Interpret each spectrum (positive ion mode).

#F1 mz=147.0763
56.049 999 C3H6N+
64.978 736
84.044 459 C4H6NO+
41.038 421 C3H5+
62.980 83
44.011 79
69.941 63
Call: Tentatively Glutamine, NC(=O)CCC(N)C(=O)O (C5H10N2O3, [M+H]+). Class: Carboxylic acids and derivatives. (p = 0.65). RT = 1.0 min.
Chance of each structure for C5H10N2O3 [M+H]+: Glutamine, NC(=O)CCC(N)C(=O)O: 65%; 4-amino-4-formamidobutanoic acid, NC(CCC(=O)O)NC=O: 4%; [(1R)-1,4-diamino-4-oxobutyl] formate, NC(=O)CCC(N)OC=O: 3%; something else: 28%

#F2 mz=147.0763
56.049 999 C3H6N+
64.978 847
84.044 568 C4H6NO+
41.039 177 C3H5+
85.026 51
56.077 51
Call: Tentatively Glutamine, NC(=O)CCC(N)C(=O)O (C5H10N2O3, [M+H]+). Class: Carboxylic acids and derivatives. (p = 0.65). RT = 1.0 min.
Chance of each structure for C5H10N2O3 [M+H]+: Glutamine, NC(=O)CCC(N)C(=O)O: 65%; 4-amino-4-formamidobutanoic acid, NC(CCC(=O)O)NC=O: 4%; [(1R)-1,4-diamino-4-oxobutyl] formate, NC(=O)CCC(N)OC=O: 3%; something else: 28%

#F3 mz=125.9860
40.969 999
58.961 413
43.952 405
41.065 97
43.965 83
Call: Reads as inorganic or metal-containing ion. This scan alone may not settle the call. (p = 0.75). RT = 1.1 min

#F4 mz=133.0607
43.017 999 C2H3O+
44.049 955 C2H6N+
87.908 683
70.103 679
55.945 239
77.040 189
43.053 40
Call: C4H9N2O3+; most likely C4H8N2O3 as [M+H]+. No structure assigned. (p = 0.75). RT = 1.1 min

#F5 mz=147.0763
56.049 999 C3H6N+
64.977 870
84.044 653 C4H6NO+
41.038 638 C3H5+
44.012 194 CH2NO+
60.986 186
68.997 175 C3HO2+
84.081 128
77.039 127
84.959 88
Call: Likely Glutamine, NC(=O)CCC(N)C(=O)O (C5H10N2O3, [M+H]+). Class: Carboxylic acids and derivatives. (p = 0.82). RT = 1.1 min.
Chance of each structure for C5H10N2O3 [M+H]+: Glutamine, NC(=O)CCC(N)C(=O)O: 82%; something else: 18%

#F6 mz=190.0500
144.044 999 C9H6NO+
190.050 804 precursor
172.039 448 C10H6NO2+
Call: Likely Kynurenic acid, O=C(O)c1cc(=O)c2ccccc2[nH]1 (C10H7NO3, [M+H]+). (p = 0.78). RT = 1.1 min.
Chance of each structure for C10H7NO3 [M+H]+: Kynurenic acid, O=C(O)c1cc(=O)c2ccccc2[nH]1: 78%; 8-hydroxy-2-quinolinecarboxylic acid, O=C(O)c1ccc2cccc(O)c2n1: 4%; something else: 18%

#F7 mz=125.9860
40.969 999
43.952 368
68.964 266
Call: Reads as inorganic or metal-containing ion. (p = 0.80). RT = 1.1 min

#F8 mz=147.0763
84.044 999 C4H6NO+
64.977 876
56.049 766 C3H6N+
41.038 662 C3H5+
106.005 125
71.928 125
102.923 78
42.032 73
56.965 62
65.008 56
Call: Likely Glutamine, NC(=O)CCC(N)C(=O)O (C5H10N2O3, [M+H]+). Class: Carboxylic acids and derivatives. This scan alone may not settle the call. (p = 0.82). RT = 1.1 min.
Chance of each structure for C5H10N2O3 [M+H]+: Glutamine, NC(=O)CCC(N)C(=O)O: 82%; something else: 18%

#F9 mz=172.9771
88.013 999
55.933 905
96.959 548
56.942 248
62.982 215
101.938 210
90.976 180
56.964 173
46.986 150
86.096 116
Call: Reads as inorganic or metal-containing ion. (p = 0.80). RT = 1.1 min

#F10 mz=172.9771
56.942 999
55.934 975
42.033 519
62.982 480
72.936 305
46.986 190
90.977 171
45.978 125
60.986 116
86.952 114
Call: Reads as inorganic or metal-containing ion. (p = 0.80). RT = 1.1 min

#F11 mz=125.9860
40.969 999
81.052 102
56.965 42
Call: Reads as inorganic or metal-containing ion. This scan alone may not settle the call. (p = 0.76). RT = 1.1 min

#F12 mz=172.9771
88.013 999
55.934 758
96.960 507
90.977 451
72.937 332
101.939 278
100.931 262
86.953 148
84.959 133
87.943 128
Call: Reads as inorganic or metal-containing ion. (p = 0.80). RT = 1.2 min

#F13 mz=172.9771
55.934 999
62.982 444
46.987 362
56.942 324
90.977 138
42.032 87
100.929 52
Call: Reads as inorganic or metal-containing ion. (p = 0.80). RT = 1.2 min

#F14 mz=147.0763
56.049 999 C3H6N+
64.977 917
41.037 436 C3H5+
84.045 358 C4H6NO+
65.037 225
56.941 123
89.040 91
62.987 86
43.016 78
56.077 44
Call: Likely Glutamine, NC(=O)CCC(N)C(=O)O (C5H10N2O3, [M+H]+). Class: Carboxylic acids and derivatives. This scan alone may not settle the call. (p = 0.82). RT = 1.2 min.
Chance of each structure for C5H10N2O3 [M+H]+: Glutamine, NC(=O)CCC(N)C(=O)O: 82%; something else: 18%

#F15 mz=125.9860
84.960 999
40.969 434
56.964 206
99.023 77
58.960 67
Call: Reads as inorganic or metal-containing ion. (p = 0.80). RT = 1.2 min

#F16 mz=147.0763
56.049 999 C3H6N+
64.977 801
84.044 306 C4H6NO+
41.038 215 C3H5+
55.017 154 C3H3O+
72.938 88
45.979 86
40.969 85
85.028 43 C4H5O2+
Call: Likely Glutamine, NC(=O)CCC(N)C(=O)O (C5H10N2O3, [M+H]+). Class: Carboxylic acids and derivatives. (p = 0.82). RT = 1.2 min.
Chance of each structure for C5H10N2O3 [M+H]+: Glutamine, NC(=O)CCC(N)C(=O)O: 82%; something else: 18%

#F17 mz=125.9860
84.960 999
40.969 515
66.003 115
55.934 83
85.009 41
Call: Reads as inorganic or metal-containing ion. (p = 0.80). RT = 1.2 min

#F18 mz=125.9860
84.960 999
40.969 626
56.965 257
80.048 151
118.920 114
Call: Reads as inorganic or metal-containing ion. (p = 0.80). RT = 1.3 min

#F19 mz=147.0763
41.038 999 C3H5+
56.049 915 C3H6N+
64.978 789
84.044 532 C4H6NO+
91.054 191
65.037 149
58.994 123
60.987 116
134.170 53
65.027 48
Call: Tentatively Glutamine, NC(=O)CCC(N)C(=O)O (C5H10N2O3, [M+H]+). Class: Carboxylic acids and derivatives. This scan alone may not settle the call. (p = 0.60). RT = 1.3 min.
Chance of each structure for C5H10N2O3 [M+H]+: Glutamine, NC(=O)CCC(N)C(=O)O: 60%; 4-amino-4-formamidobutanoic acid, NC(CCC(=O)O)NC=O: 3%; [(1R)-1,4-diamino-4-oxobutyl] formate, NC(=O)CCC(N)OC=O: 3%; something else: 34%

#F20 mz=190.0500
144.044 999 C9H6NO+
190.050 741 precursor
172.039 371 C10H6NO2+
116.048 44 C8H6N+
Call: Likely Kynurenic acid, O=C(O)c1cc(=O)c2ccccc2[nH]1 (C10H7NO3, [M+H]+). (p = 0.78). RT = 1.3 min.
Chance of each structure for C10H7NO3 [M+H]+: Kynurenic acid, O=C(O)c1cc(=O)c2ccccc2[nH]1: 78%; 8-hydroxy-2-quinolinecarboxylic acid, O=C(O)c1ccc2cccc(O)c2n1: 4%; something else: 18%

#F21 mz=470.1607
131.049 999 C9H7O+
103.054 348 C8H7+
76.021 330 C2H6NS+
84.044 91 C4H6NO+
162.022 70 C5H8NO3S+
116.016 64 C4H6NOS+
163.075 61 C10H11O2+
130.049 52 C5H8NO3+
144.011 49 C5H6NO2S+
179.048 41
Call: Tentative composition C20H28N3O8S+. (p = 0.51). RT = 1.4 min

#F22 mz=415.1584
91.054 999 C7H7+
133.101 405 C10H13+
271.113 365
109.065 291 C7H9O+
68.057 232
105.069 231 C8H9+
103.037 229
109.101 225 C8H13+
69.070 224 C5H9+
93.069 222 C7H9+
Call: Tentative composition C19H27O10+. This ion alone may not settle the call. (p = 0.52). RT = 1.4 min

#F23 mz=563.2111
357.167 999
401.157 243 C20H26NaO7+
313.177 231 C18H26NaO3+
183.115 128 C14H15+
257.152 125
197.133 72 C15H17+
327.157 70
358.171 53
243.138 49 C16H19O2+
253.122 41 C17H17O2+
Call: Tentative composition C26H36NaO12+. This scan alone may not settle the call. (p = 0.78). RT = 1.4 min

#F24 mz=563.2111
519.220 999 C25H36NaO10+
357.167 977
519.280 355
157.101 306 C12H13+
158.105 300
563.211 254 precursor
401.156 212 C20H26NaO7+
234.157 51
73.028 50 C3H5O2+
233.154 45 C15H21O2+
Call: Tentative composition C26H36NaO12+. This scan alone may not settle the call. (p = 0.78). RT = 1.5 min

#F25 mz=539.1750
479.149 999 C21H28NaO11+
329.086 904
477.174 779 C22H30NaO10+
233.079 725
267.082 657 C11H16NaO6+
176.045 570 C8H9NaO3+•
539.173 549 precursor
269.060 413
303.068 345 C10H16NaO9+
169.047 325 C6H10NaO4+
Call: Tentative composition C23H32NaO13+. This scan alone may not settle the call. (p = 0.76). RT = 1.5 min

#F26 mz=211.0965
57.033 999 C3H5O+
94.042 265
124.991 251
109.064 187 C7H9O+
84.958 180
194.987 163
94.067 100
150.027 98
137.056 79
196.122 75
Call: Tentative composition C11H15O4+. (p = 0.81). RT = 1.5 min.
Chance of each structure for C11H14O4 [M+H]+: 2-(4-methoxyphenyl)-1,3-dioxan-5-ol, COc1ccc(C2OCC(O)CO2)cc1: 10%; Propiosyringone, CCC(=O)c1cc(OC)c(O)c(OC)c1: 3%; something else: 87%

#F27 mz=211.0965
167.083 999
103.055 983 C8H7+
109.028 579 C6H5O2+
69.034 422 C4H5O+
103.075 270 C5H11O2+
47.072 92
103.092 86
Call: Tentative composition C11H15O4+. (p = 0.65). RT = 1.5 min

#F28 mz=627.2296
257.153 999 C17H21O2+
333.169 664 C19H25O5+
361.164 659 C20H25O6+
285.148 463 C18H21O3+
315.159 442 C19H23O4+
259.169 401 C17H23O2+
549.196 257 C27H33O12+
343.155 224 C20H23O5+
303.157 187 C18H23O4+
379.174 167 C20H27O7+
Call: Tentative composition C29H39O15+. (p = 0.76). RT = 1.5 min

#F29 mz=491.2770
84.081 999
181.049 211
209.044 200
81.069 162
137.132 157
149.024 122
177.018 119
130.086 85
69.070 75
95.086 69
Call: By mass alone: 137.132 C10H17+, 95.086 C7H11+, 84.081 C5H10N+, 69.070 C5H9+. Often a marker: 84.081 (lysine or pipecolate immonium); isomers are possible. RT = 1.6 min

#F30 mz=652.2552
652.253 999 precursor
523.211 554 C25H35N2O8S+
209.045 532 C10H9O5+
369.076 320
179.048 270
577.221 221 C28H37N2O9S+
312.053 219
284.059 150
420.183 132
505.200 107 C25H33N2O7S+
Call: Tentative composition C30H42N3O11S+. This scan alone may not settle the call. (p = 0.77). RT = 1.6 min

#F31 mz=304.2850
304.285 999 precursor
256.264 925 C16H34NO+
74.060 265 C3H8NO+
122.081 260 C4H12NO3+
58.065 227 C3H8N+
57.070 204 C4H9+
88.075 188 C4H10NO+
56.050 185 C3H6N+
118.086 132 C5H12NO2+
71.085 106 C5H11+
Call: [M+H]+ of C17H37NO3; a weak lead is N,N-bis(2-hydroxyethyl)tridecan-1-amine oxide, CCCCCCCCCCCCC[N+]([O-])(CCO)CCO or something close to it. Class: Organonitrogen compounds. (p = 0.54). RT = 1.7 min.
Chance of each structure for C17H37NO3 [M+H]+: N,N-bis(2-hydroxyethyl)tridecan-1-amine oxide, CCCCCCCCCCCCC[N+]([O-])(CCO)CCO: 54%; something else: 46%

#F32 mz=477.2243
137.133 999 C10H17+
209.045 812 C10H9O5+
133.061 763 C4H9N2O3+
81.069 225 C6H9+
324.071 179 C14H14NO8+
87.055 120 C3H7N2O+
278.066 119 C13H12NO6+
95.085 107 C7H11+
181.049 92 C9H9O4+
477.224 63 precursor
Call: Tentative composition C24H33N2O8+. This scan alone may not settle the call. (p = 0.68). RT = 1.7 min

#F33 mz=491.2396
209.044 999 C10H9O5+
137.133 932 C10H17+
147.076 708 C5H11N2O3+
130.050 265 C5H8NO3+
226.070 197 C10H12NO5+
81.070 186 C6H9+
292.081 110 C14H14NO6+
84.044 107 C4H6NO+
491.238 100 precursor
181.049 97 C9H9O4+
Call: Tentative composition C25H35N2O8+. This scan alone may not settle the call. (p = 0.87). RT = 1.7 min

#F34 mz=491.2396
181.049 999 C9H9O4+
130.050 898 C5H8NO3+
84.044 807 C4H6NO+
81.070 729 C6H9+
137.132 636 C10H17+
209.044 575 C10H9O5+
95.085 503 C7H11+
149.023 398 C8H5O3+
137.060 339 C8H9O2+
139.038 221 C7H7O3+
Call: Tentative composition C25H35N2O8+. Class: Carboxylic acids and derivatives. (p = 0.81). RT = 1.7 min

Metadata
Species: Thapsia garganica
Preparation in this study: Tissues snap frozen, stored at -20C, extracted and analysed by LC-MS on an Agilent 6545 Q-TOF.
Study: Thapsia Chemical Defense
